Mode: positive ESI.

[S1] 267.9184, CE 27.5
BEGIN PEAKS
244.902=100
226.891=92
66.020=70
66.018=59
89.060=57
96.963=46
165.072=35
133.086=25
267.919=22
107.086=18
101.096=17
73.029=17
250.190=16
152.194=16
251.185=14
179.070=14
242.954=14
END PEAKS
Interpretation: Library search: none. Formula: undetermined. The spectrum may be mixed. Observed at 1998 s.

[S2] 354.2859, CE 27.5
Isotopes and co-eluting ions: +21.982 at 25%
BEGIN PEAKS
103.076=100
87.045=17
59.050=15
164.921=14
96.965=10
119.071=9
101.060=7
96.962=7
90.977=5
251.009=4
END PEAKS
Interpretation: Ion C17H40NO6+, likely [M+NH4]+ of C17H36O6; structure open. Likely class: Organooxygen compounds. A better scan would help confirm this. Observed at 1998 s.
Chance of each structure for C17H36O6 [M+NH4]+: CCCCOCCOCCOCOCCOCCOCCCC, p=0.38 | not listed, p=0.62
Annotated peaks: 119.071 = C5H11O3+ | 103.076 = C5H11O2+ | 101.060 = C5H9O2+ | 87.045 = C4H7O2+ | 59.050 = C3H7O+

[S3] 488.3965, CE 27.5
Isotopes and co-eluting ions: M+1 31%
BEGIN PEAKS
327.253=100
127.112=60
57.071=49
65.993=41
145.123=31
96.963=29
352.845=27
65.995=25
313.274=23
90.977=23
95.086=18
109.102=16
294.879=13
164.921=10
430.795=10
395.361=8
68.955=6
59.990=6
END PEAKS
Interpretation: Tentative composition C27H54NO6+. Observed at 1999 s.
Annotated peaks: 327.253 = C19H35O4+ | 313.274 = C19H37O3+ | 145.123 = C8H17O2+ | 127.112 = C8H15O+ | 109.102 = C8H13+ | 95.086 = C7H11+ | 57.071 = C4H9+

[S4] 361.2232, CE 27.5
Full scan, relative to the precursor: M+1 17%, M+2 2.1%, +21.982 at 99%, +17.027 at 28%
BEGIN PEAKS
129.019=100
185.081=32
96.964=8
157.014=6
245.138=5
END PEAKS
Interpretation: Likely Tributyl citrate, CCCCOC(=O)CC(O)(CC(=O)OCCCC)C(=O)OCCCC (C18H32O7, [M+H]+). Likely class: Carboxylic acids and derivatives. Observed at 1999 s.
Chance of each structure for C18H32O7 [M+H]+: Tributyl citrate, CCCCOC(=O)CC(O)(CC(=O)OCCCC)C(=O)OCCCC, p=0.82 | tris(2-methylpropyl) 2-hydroxypropane-1,2,3-tricarboxylate, CC(C)COC(=O)CC(O)(CC(=O)OCC(C)C)C(=O)OCC(C)C, p=0.05 | not listed, p=0.13
Annotated peaks: 245.138 = C12H21O5+ from *C(O)(CC(=O)OCCCC)C(=O)OCCCC | 185.081 = C9H13O4+ | 157.014 = C6H5O5+ | 129.019 = C5H5O4+

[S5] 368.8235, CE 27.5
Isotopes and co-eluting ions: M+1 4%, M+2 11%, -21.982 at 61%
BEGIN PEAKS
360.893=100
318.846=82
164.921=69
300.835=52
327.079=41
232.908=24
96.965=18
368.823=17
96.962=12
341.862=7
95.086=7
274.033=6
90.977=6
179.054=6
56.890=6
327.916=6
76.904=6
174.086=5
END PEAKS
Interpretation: Likely inorganic or metal-containing ion. Observed at 2000 s.

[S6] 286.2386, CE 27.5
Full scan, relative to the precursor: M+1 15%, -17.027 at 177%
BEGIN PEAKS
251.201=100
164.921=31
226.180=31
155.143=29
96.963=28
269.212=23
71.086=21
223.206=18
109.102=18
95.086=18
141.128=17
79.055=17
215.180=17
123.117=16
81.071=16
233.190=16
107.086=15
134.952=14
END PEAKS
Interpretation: Tentative composition C16H32NO3+. Observed at 2000 s.
Annotated peaks: 269.212 = C16H29O3+ | 251.201 = C16H27O2+ | 233.190 = C16H25O+ | 226.180 = C13H24NO2+ | 223.206 = C15H27O+ | 215.180 = C16H23+ | 155.143 = C10H19O+ | 141.128 = C9H17O+ | 123.117 = C9H15+ | 109.102 = C8H13+ | 107.086 = C8H11+ | 95.086 = C7H11+ | 81.071 = C6H9+ | 79.055 = C6H7+ | 71.086 = C5H11+

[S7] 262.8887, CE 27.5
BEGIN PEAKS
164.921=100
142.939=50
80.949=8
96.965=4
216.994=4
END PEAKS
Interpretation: Likely inorganic or metal-containing ion. The spectrum may be mixed. Observed at 2000 s.

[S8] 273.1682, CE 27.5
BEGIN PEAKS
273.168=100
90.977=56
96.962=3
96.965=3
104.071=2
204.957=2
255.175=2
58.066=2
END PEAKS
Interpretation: Ion formula C12H26NaO5+; adduct and structure open. Another ion of the same compound would help confirm this. The spectrum may be mixed. Observed at 2000 s.

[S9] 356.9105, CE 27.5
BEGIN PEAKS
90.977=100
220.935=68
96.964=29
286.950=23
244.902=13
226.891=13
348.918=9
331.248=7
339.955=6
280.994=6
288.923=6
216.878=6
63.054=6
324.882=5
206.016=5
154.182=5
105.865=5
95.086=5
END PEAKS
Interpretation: Likely inorganic or metal-containing ion. The spectrum may be mixed. Observed at 2001 s.

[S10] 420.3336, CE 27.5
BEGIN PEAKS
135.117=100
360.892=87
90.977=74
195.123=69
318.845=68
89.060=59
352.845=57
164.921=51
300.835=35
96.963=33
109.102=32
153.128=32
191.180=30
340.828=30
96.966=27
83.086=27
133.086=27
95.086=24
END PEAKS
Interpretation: Tentative composition C22H46NO6+. The call may need more than this one scan. Some main peaks are unassigned, so the spectrum may be mixed. The spectrum may be mixed. Observed at 2001 s.

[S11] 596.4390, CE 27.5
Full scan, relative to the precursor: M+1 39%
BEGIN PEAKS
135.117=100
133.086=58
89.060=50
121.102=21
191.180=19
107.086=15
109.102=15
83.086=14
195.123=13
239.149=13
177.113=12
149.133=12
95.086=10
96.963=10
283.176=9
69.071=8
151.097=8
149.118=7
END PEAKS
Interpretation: Tentative composition C30H62NO10+. Observed at 2001 s.
Annotated peaks: 283.176 = C12H27O7+ | 239.149 = C10H23O6+ | 195.123 = C8H19O5+ | 191.180 = C14H23+ | 177.113 = C8H17O4+ | 151.097 = C6H15O4+ | 149.133 = C11H17+ | 149.118 = C7H17O3+ | 135.117 = C10H15+ | 133.086 = C6H13O3+ | 121.102 = C9H13+ | 109.102 = C8H13+ | 107.086 = C8H11+ | 95.086 = C7H11+ | 89.060 = C4H9O2+ | 83.086 = C6H11+ | 69.071 = C5H9+

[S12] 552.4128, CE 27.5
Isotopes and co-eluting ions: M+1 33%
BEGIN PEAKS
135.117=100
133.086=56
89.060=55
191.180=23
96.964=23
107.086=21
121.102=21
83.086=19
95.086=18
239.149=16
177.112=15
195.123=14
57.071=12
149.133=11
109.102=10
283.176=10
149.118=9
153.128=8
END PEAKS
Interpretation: Tentative composition C28H58NO9+. Observed at 2002 s.
Annotated peaks: 283.176 = C12H27O7+ | 239.149 = C10H23O6+ | 195.123 = C8H19O5+ | 191.180 = C14H23+ | 177.112 = C8H17O4+ | 153.128 = C10H17O+ | 149.133 = C11H17+ | 149.118 = C7H17O3+ | 135.117 = C10H15+ | 133.086 = C6H13O3+ | 121.102 = C9H13+ | 109.102 = C8H13+ | 107.086 = C8H11+ | 95.086 = C7H11+ | 89.060 = C4H9O2+ | 83.086 = C6H11+ | 57.071 = C4H9+

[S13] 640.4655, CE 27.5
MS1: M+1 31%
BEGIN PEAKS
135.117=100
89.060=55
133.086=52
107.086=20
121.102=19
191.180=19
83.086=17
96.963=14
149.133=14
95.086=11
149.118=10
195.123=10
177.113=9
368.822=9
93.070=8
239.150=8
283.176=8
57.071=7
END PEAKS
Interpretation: Tentative composition C32H66NO11+. The call may need more than this one scan. Observed at 2002 s.
Annotated peaks: 283.176 = C12H27O7+ | 239.150 = C10H23O6+ | 195.123 = C8H19O5+ | 191.180 = C14H23+ | 177.113 = C8H17O4+ | 149.133 = C11H17+ | 149.118 = C7H17O3+ | 135.117 = C10H15+ | 133.086 = C6H13O3+ | 121.102 = C9H13+ | 107.086 = C8H11+ | 95.086 = C7H11+ | 93.070 = C7H9+ | 89.060 = C4H9O2+ | 83.086 = C6H11+ | 57.071 = C4H9+

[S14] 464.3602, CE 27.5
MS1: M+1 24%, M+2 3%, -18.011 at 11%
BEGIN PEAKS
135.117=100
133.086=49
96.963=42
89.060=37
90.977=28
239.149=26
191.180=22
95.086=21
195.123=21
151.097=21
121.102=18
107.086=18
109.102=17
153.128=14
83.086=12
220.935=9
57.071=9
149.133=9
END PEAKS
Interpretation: Tentative composition C24H50NO7+. The call may need more than this one scan. Observed at 2002 s.
Chance of each structure for C24H46O7 [M+NH4]+: Tetraethylene glycol di(2-ethylhexanoate), CCCCC(CC)C(=O)OCCOCCOCCOCCOC(=O)C(CC)CCCC, p=0.48 | 2-[2-[2-(2-octanoyloxyethoxy)ethoxy]ethoxy]ethyl octanoate, CCCCCCCC(=O)OCCOCCOCCOCCOC(=O)CCCCCCC, p=0.03 | not listed, p=0.49
Annotated peaks: 239.149 = C10H23O6+ | 195.123 = C8H19O5+ | 191.180 = C14H23+ | 153.128 = C10H17O+ | 151.097 = C6H15O4+ | 149.133 = C11H17+ | 135.117 = C10H15+ | 121.102 = C9H13+ | 109.102 = C8H13+ | 107.086 = C8H11+ | 95.086 = C7H11+ | 83.086 = C6H11+ | 57.071 = C4H9+

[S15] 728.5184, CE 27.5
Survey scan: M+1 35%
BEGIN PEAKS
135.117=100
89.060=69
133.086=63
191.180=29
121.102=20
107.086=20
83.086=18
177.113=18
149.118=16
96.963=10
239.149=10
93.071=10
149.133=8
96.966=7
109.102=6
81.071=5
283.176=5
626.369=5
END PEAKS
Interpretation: Tentative composition C36H74NO13+. The call may need more than this one scan. Observed at 2002 s.
Chance of each structure for C36H70O13 [M+NH4]+: CCCCCCCCCC(=O)OCCOCCOCCOCCOCCOCCOCCOCCOCCOCCOC(=O)CCCCC, p=0.12 | CCCCC(CC)C(=O)OCCOCCOCCOCCOCCOCCOCCOCCOCCOCCOC(=O)C(CC)CCCC, p=0.08 | CCCCCCCC(=O)OCCOCCOCCOCCOCCOCCOCCOCCOCCOCCOC(=O)C(CC)CCCC, p=0.04 | not listed, p=0.76
Annotated peaks: 283.176 = C12H27O7+ | 239.149 = C10H23O6+ | 191.180 = C14H23+ | 177.113 = C8H17O4+ | 149.133 = C11H17+ | 149.118 = C7H17O3+ | 135.117 = C10H15+ | 133.086 = C6H13O3+ | 121.102 = C9H13+ | 109.102 = C8H13+ | 107.086 = C8H11+ | 93.071 = C7H9+ | 89.060 = C4H9O2+ | 83.086 = C6H11+ | 81.071 = C6H9+

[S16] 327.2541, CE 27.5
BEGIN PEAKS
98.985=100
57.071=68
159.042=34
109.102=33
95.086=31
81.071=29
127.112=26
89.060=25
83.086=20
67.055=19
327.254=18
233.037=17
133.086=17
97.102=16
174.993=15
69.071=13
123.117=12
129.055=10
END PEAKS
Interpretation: Tentative composition C19H35O4+. May be an in-source fragment. The spectrum may be mixed. Observed at 2002 s.
Annotated peaks: 327.254 = C19H35O4+ (precursor) | 129.055 = C6H9O3+ | 127.112 = C8H15O+ | 123.117 = C9H15+ | 109.102 = C8H13+ | 97.102 = C7H13+ | 95.086 = C7H11+ | 83.086 = C6H11+ | 81.071 = C6H9+ | 69.071 = C5H9+ | 67.055 = C5H7+ | 57.071 = C4H9+

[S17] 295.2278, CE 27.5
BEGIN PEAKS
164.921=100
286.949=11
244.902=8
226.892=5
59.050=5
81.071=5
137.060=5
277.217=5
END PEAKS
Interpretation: Ion C18H31O3+, likely [M+H]+ of C18H30O3; structure open. Some main peaks are unassigned, so the spectrum may be mixed. The spectrum may be mixed. Observed at 2002 s.

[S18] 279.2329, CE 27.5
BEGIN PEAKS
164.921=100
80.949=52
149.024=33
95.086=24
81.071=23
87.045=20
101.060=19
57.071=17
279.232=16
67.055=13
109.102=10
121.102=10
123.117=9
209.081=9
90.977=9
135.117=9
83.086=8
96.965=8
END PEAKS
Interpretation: Tentative composition C18H31O2+. Some main peaks are unassigned, so the spectrum may be mixed. The spectrum may be mixed. Observed at 2003 s.

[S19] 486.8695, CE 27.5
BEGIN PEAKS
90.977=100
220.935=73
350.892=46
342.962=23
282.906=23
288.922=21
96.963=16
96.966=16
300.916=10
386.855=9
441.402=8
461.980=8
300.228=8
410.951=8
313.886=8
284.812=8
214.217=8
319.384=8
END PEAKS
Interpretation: Likely inorganic or metal-containing ion. Observed at 2003 s.

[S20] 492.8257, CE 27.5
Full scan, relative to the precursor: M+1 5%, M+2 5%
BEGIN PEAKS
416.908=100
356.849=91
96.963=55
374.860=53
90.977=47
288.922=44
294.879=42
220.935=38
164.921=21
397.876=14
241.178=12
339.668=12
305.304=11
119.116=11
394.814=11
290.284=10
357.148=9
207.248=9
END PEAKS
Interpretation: Likely inorganic or metal-containing ion. Observed at 2003 s.

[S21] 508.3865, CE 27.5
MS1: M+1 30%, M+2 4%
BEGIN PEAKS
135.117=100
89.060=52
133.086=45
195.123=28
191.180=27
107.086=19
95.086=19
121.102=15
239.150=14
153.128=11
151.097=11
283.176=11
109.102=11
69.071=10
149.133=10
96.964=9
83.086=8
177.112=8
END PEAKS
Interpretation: Ion C26H54NO8+, likely [M+NH4]+ of C26H50O8; structure open. Observed at 2004 s.
Annotated peaks: 283.176 = C12H27O7+ | 239.150 = C10H23O6+ | 195.123 = C8H19O5+ | 191.180 = C14H23+ | 177.112 = C8H17O4+ | 153.128 = C10H17O+ | 151.097 = C6H15O4+ | 149.133 = C11H17+ | 135.117 = C10H15+ | 133.086 = C6H13O3+ | 121.102 = C9H13+ | 109.102 = C8H13+ | 107.086 = C8H11+ | 95.086 = C7H11+ | 89.060 = C4H9O2+ | 83.086 = C6H11+ | 69.071 = C5H9+

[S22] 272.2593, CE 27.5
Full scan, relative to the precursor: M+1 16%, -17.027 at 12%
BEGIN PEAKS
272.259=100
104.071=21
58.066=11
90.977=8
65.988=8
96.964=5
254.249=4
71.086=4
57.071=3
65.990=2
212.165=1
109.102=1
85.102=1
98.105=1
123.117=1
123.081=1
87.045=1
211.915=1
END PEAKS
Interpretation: [M+H]+ of C16H33NO2; probably 2-(Dodecyldimethylammonio)acetate, CCCCCCCCCCCC[N+](C)(C)CC(=O)[O-] or a near isomer. Observed at 2004 s.
Chance of each structure for C16H33NO2 [M+H]+: 2-(Dodecyldimethylammonio)acetate, CCCCCCCCCCCC[N+](C)(C)CC(=O)[O-], p=0.70 | not listed, p=0.30
Annotated peaks: 272.259 = C16H34NO2+ (precursor) | 254.249 = C16H32NO+ | 123.117 = C9H15+ | 123.081 = C8H11O+ | 109.102 = C8H13+ | 104.071 = C4H10NO2+ | 87.045 = C4H7O2+ | 85.102 = C6H13+ | 71.086 = C5H11+ | 58.066 = C3H8N+ | 57.071 = C4H9+

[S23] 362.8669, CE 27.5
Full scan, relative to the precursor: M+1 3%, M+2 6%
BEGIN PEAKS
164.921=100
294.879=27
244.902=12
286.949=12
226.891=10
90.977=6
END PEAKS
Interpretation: Likely inorganic or metal-containing ion. Observed at 2005 s.

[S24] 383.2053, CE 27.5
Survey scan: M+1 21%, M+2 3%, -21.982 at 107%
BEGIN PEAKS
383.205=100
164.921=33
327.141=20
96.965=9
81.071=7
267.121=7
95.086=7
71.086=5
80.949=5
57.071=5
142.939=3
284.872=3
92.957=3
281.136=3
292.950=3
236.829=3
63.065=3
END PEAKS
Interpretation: Ion formula C18H32NaO7+; adduct and structure open. Observed at 2005 s.

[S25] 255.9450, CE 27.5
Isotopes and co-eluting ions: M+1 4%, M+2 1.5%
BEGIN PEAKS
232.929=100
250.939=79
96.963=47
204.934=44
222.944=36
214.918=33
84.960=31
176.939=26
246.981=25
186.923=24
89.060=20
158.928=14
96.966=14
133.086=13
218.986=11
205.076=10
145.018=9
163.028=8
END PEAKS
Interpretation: Likely inorganic or metal-containing ion. Observed at 2005 s.

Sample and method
Organism or sample type: Homo sapiens
Acquired on: Thermo Q Exactive Orbitrap
Study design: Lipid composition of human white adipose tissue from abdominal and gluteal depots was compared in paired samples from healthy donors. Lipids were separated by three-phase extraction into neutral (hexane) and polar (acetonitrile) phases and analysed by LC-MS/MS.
This injection: extract: acetonitrile phase (polar lipids); material: adipose tissue; clinical group: healthy; sample source: Abdominal WAT; chromatography: Reversed phase; Thermo Accucore C18 (150 x 2.1mm,2.6um)
Title: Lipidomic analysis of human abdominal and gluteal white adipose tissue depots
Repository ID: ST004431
